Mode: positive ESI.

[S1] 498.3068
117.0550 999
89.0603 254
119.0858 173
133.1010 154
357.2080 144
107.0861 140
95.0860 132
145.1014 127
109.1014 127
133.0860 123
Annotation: Likely formula C26H40O8 ([M+NH4]+, ion C26H44NO8+). Confidence 0.80. Retention time: 10.4 min.
Peak assignments: 145.1014 C11H13+; 133.1010 C10H13+; 133.0860 C6H13O3+; 119.0858 C9H11+; 117.0550 C5H9O3+; 109.1014 C8H13+; 107.0861 C8H11+; 95.0860 C7H11+; 89.0603 C4H9O2+

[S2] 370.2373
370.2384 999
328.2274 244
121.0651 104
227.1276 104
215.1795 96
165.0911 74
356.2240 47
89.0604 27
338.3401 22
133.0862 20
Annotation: Ion formula probably C23H32NO3+. Confidence 0.75. Retention time: 10.6 min.
Peak assignments: 370.2384 precursor; 356.2240 C22H30NO3+ (loss of CH2); 328.2274 C21H30NO2+ (loss of C2H2O); 215.1795 C16H23+; 165.0911 C10H13O2+; 121.0651 C8H9O+

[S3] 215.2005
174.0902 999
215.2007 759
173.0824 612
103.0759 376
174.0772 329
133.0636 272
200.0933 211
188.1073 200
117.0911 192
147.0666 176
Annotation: Ion formula probably C13H27O2+. Some main peaks are unassigned, so the spectrum may be mixed. Retention time: 11.3 min.

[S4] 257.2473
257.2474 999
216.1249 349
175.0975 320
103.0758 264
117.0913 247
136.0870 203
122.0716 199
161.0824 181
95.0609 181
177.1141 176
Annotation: Ion formula probably C16H33O2+. Retention time: 11.8 min.

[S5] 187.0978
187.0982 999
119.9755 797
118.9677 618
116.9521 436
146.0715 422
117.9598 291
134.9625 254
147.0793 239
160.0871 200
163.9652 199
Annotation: Ion formula probably C10H11N4+. Some main peaks are unassigned, so the spectrum may be mixed. Retention time: 12.0 min.

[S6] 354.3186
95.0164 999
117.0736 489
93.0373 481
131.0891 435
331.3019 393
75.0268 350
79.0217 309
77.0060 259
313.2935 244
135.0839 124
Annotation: Unknown. Retention time: 12.0 min.

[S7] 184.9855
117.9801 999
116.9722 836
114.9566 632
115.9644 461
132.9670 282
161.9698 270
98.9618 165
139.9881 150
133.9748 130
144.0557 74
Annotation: Reads as inorganic or metal-containing ion. Confidence 0.80. Retention time: 12.1 min.

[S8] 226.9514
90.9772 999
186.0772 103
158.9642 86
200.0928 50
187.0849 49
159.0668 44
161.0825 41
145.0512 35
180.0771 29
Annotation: Reads as salt cluster ion (C3H3O6Na4+). Confidence 0.97. Retention time: 12.3 min.

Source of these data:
Source given for the study: environmental samples
Acquired on: Q Exactive
Preparation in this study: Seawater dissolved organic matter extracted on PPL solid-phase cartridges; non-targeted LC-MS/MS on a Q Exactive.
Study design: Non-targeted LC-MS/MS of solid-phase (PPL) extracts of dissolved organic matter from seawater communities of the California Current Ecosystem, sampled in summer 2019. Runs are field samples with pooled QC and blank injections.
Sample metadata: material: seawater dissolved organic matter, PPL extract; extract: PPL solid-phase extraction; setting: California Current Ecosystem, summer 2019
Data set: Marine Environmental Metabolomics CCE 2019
